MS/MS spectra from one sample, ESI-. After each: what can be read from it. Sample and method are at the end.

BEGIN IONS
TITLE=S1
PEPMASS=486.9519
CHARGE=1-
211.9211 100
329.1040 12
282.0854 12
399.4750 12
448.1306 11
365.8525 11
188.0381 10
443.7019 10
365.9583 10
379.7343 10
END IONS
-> Reads as inorganic or metal-containing ion. (p = 0.65) The spectrum may be mixed. RT = 633 s CE 30.

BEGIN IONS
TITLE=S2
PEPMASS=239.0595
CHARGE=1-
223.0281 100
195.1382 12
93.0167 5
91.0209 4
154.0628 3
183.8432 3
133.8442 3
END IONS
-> Ranked ion formulas (unconfirmed): C8H15O6S- (51% of fragment height); C11H12ClN2O2- (43% of fragment height). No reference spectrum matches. RT = 633 s CE 30.

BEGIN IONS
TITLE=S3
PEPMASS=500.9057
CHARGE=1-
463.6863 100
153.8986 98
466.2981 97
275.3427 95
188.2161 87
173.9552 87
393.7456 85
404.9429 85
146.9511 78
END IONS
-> Reads as inorganic or metal-containing ion. (p = 0.65). RT = 633 s CE 30.

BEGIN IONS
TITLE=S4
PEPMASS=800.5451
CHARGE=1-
277.2170 100 C18H29O2-
255.2334 44 C16H31O2-
279.2329 14 C18H31O2-
288.2741 11
700.1345 10
676.3799 10
210.9051 10
467.8006 9
308.1351 9
188.0547 9
END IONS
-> C43H79NO10P-; most likely C42H78NO8P as [M+HCOO]-. No structure assigned. Class: Glycerophospholipids. (p = 0.87). RT = 634 s CE 30.

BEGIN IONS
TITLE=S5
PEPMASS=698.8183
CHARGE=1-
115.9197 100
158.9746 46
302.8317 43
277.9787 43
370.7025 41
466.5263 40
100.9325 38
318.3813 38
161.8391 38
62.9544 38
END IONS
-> Reads as inorganic or metal-containing ion. (p = 0.65). RT = 634 s CE 30.

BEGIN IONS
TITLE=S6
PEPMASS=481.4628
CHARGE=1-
59.0127 100 C2H3O2-
481.4623 75 C31H61O3- (precursor)
451.4521 40 C30H59O2- loss of CH2O
319.8159 11
195.0422 11
162.0993 11
86.9272 9
82.9157 8
END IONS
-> Tentative composition C31H61O3-. (p = 0.65). RT = 635 s CE 30.

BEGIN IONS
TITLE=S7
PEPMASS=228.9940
112.9846 100 C2F3O2-
182.9883 57 C3HF6O2- loss of CH2O2
214.8561 28
68.9947 17 CF3-
214.8441 15
182.9969 9
151.8313 7
END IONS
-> Composition C4H3F6O4-; not identified further. Class: Organooxygen compounds. This scan alone may not settle the call. (p = 0.96). RT = 636 s CE 30.

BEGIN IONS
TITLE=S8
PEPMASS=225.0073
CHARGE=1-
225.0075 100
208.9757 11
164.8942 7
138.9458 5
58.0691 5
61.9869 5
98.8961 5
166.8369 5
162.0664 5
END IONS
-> Reads as inorganic or metal-containing ion. (p = 0.65). RT = 636 s CE 30.

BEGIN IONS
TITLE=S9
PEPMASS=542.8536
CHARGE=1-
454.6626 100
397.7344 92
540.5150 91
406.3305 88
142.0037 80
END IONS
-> Reads as inorganic or metal-containing ion. (p = 0.65). RT = 637 s CE 30.

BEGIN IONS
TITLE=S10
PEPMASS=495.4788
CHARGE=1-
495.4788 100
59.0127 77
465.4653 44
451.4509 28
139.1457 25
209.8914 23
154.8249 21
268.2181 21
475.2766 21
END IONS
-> Composition C32H63O3-; not identified further. RT = 637 s CE 30.

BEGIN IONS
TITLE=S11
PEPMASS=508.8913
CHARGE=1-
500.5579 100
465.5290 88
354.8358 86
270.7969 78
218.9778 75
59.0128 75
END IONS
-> Reads as inorganic or metal-containing ion. (p = 0.65). RT = 637 s CE 30.

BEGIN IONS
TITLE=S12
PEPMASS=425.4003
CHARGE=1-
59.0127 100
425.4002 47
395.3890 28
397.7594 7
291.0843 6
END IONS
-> Composition C27H53O3-; not identified further. RT = 638 s CE 30.

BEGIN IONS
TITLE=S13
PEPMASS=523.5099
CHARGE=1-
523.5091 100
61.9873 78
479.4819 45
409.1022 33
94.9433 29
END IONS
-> Tentative composition C34H67O3-. RT = 638 s CE 30.

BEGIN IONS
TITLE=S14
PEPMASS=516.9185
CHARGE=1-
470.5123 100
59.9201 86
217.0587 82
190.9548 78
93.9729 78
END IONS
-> Reads as inorganic or metal-containing ion. (p = 0.65). RT = 640 s CE 30.

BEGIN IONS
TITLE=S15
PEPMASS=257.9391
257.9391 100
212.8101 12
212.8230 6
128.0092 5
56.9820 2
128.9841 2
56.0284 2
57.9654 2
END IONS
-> Reads as inorganic or metal-containing ion. (p = 0.65). RT = 640 s CE 30.

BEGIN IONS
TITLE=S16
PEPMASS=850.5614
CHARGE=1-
210.9615 100
255.2333 58 C16H31O2-
327.2334 34
283.2435 18 C21H31-
503.8352 10
828.7233 10
162.2055 9
514.2504 9
101.9999 9
507.0442 9
END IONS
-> Tentative composition C47H81NO10P-. (p = 0.55). RT = 640 s CE 30.

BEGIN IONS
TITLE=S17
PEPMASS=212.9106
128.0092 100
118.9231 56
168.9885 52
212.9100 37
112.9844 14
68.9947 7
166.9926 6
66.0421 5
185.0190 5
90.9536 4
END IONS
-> Reads as inorganic or metal-containing ion. (p = 0.80) The spectrum may be mixed. RT = 640 s CE 30.

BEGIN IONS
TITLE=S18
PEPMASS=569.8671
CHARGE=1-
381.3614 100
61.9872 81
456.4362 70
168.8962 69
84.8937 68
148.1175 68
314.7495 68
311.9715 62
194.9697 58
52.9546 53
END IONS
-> Reads as inorganic or metal-containing ion. (p = 0.65). RT = 641 s CE 30.

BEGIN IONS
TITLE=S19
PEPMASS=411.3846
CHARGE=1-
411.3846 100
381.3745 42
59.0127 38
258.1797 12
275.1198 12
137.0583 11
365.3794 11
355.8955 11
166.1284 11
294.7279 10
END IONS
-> Tentative composition C26H51O3-. RT = 641 s CE 30.

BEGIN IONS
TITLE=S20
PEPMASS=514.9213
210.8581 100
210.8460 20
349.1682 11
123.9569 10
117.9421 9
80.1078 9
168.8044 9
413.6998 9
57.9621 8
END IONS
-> Reads as inorganic or metal-containing ion. (p = 0.65). RT = 642 s CE 30.

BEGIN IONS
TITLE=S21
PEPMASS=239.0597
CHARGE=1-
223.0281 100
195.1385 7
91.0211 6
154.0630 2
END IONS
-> Ranked ion formulas (unconfirmed): C8H15O6S- (45% of fragment height). Top candidate: [M-H]- of C8H16O6S. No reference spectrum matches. RT = 644 s CE 30.

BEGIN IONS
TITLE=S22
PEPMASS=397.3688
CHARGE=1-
397.3690 100 C25H49O3- (precursor)
59.0128 81 C2H3O2-
351.3636 19 C24H47O- loss of CH2O2
320.3644 12
162.1607 10
350.0620 10
373.9879 10
343.3864 9
END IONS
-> Tentative composition C25H49O3-. (p = 0.65). RT = 644 s CE 30.

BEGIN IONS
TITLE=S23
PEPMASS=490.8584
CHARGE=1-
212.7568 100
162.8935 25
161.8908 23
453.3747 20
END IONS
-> Reads as inorganic or metal-containing ion. (p = 0.65). RT = 644 s CE 30.

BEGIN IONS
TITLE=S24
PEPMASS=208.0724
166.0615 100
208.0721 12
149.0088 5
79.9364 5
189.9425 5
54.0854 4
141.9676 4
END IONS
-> Mass differences fit C2H2O to 166.0615. Ranked ion formulas (unconfirmed): C9H10N3O3- (49% of fragment height). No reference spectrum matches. RT = 646 s CE 30.

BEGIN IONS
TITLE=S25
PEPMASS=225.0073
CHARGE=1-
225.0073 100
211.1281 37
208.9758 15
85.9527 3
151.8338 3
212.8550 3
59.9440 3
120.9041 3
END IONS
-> Reads as inorganic or metal-containing ion. (p = 0.65). RT = 647 s CE 30.

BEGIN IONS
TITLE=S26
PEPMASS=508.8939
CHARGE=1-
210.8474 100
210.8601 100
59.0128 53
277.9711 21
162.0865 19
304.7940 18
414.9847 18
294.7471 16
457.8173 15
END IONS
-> Reads as inorganic or metal-containing ion. (p = 0.65). RT = 648 s CE 30.

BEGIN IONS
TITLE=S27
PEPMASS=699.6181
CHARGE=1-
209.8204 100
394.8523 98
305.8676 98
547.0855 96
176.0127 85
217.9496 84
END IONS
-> Reads as inorganic or metal-containing ion. (p = 0.65). RT = 648 s CE 30.

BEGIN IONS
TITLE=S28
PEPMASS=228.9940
112.9845 100 C2F3O2-
182.9879 72 C3HF6O2- loss of CH2O2
211.1334 13
59.0128 12 C2H3O2-
175.9073 9
116.9797 8 CF3O3-
END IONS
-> Composition C4H3F6O4-; not identified further. This scan alone may not settle the call. (p = 0.96). RT = 649 s CE 30.

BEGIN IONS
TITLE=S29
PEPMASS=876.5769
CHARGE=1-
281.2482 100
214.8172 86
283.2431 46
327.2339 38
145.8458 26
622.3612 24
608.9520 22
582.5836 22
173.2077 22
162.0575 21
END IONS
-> Probably PC 40:7, C48H82NO8P, as [M+HCOO]-. RT = 649 s CE 30.

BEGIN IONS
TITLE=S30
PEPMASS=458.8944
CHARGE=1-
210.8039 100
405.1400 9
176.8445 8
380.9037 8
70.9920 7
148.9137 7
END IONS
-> Reads as inorganic or metal-containing ion. (p = 0.65). RT = 650 s CE 30.

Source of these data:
Instrument: Thermo Q Exactive HF-X Orbitrap
Sample metadata: run type: pooled QC; method: reversed phase C30, polarity switching; sec fraction: QC Pool; sample source: Plasma VLDL Fraction; chromatography: Reversed phase; Thermo Accucore C30 (150 x 2.1 mm, 2.6 µm)
Title: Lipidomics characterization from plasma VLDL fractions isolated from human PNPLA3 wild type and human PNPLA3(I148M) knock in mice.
